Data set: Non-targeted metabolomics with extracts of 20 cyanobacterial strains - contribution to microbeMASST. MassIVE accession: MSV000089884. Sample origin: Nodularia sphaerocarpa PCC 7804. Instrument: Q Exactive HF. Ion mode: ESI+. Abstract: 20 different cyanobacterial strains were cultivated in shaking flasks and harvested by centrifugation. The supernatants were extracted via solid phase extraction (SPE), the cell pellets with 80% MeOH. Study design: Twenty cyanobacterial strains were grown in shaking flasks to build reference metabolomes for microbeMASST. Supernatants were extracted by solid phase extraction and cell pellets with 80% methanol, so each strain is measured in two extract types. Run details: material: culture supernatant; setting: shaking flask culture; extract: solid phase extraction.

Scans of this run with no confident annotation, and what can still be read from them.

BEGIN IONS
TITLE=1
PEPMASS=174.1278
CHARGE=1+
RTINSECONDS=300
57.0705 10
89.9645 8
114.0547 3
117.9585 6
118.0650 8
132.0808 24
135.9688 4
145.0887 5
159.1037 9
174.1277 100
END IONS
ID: Tentatively 2,2,4-Trimethyl-1,2-dihydroquinoline, CC1=CC(C)(C)Nc2ccccc21 (C12H15N, [M+H]+).
Possible structures for C12H15N [M+H]+ (probability): 2,2,4-Trimethyl-1,2-dihydroquinoline, CC1=CC(C)(C)Nc2ccccc21, p=0.60; 3-tert-butyl-1H-indole, CC(C)(C)c1c[nH]c2ccccc12, p=0.06; 2-tert-butyl-3H-indole, CC(C)(C)C1=Nc2ccccc2C1, p=0.04; something else, p=0.30
Assigned peaks: m/z 174.1277 precursor; m/z 159.1037 C11H13N+•; m/z 145.0887 C10H11N+•; m/z 132.0808 C9H10N+ (loss of C3H6); m/z 118.0650 C8H8N+ (loss of C4H8); m/z 57.0705 C4H9+

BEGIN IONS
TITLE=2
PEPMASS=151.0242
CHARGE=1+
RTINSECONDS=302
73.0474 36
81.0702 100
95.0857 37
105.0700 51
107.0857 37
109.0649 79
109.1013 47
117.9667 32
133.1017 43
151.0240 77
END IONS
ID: Formula: undetermined. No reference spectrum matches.

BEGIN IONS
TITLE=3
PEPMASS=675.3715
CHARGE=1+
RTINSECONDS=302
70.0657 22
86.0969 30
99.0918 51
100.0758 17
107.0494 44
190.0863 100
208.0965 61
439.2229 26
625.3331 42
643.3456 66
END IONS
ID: Precursor loses CH4O to 643.3456. By mass alone: 107.0494 C7H7O+, 100.0758 C5H10NO+, 99.0918 C5H11N2+, 86.0969 C5H12N+, 70.0657 C4H8N+. Formula: undetermined. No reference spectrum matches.

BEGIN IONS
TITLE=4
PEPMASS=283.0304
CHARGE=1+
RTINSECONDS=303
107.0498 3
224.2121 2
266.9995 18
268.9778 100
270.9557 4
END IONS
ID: Reads as inorganic or metal-containing ion.

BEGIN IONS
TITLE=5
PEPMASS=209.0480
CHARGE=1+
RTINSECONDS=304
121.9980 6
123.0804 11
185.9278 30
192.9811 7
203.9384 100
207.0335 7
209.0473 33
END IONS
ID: Reads as inorganic or metal-containing ion.

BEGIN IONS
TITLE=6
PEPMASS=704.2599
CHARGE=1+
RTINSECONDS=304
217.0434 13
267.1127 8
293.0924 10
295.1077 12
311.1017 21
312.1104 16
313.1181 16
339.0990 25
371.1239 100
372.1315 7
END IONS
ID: Candidate ion formulas, none certain: C36H42F3NO8P+, score 0.84. The first would be C36H41F3NO8P as [M+H]+. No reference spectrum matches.

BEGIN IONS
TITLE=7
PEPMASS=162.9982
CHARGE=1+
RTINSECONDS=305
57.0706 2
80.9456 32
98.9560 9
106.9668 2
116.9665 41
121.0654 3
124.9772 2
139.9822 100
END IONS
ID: Reads as inorganic or metal-containing ion.

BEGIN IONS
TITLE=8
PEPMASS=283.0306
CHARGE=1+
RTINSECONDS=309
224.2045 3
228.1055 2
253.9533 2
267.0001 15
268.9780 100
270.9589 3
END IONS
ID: Reads as inorganic or metal-containing ion.
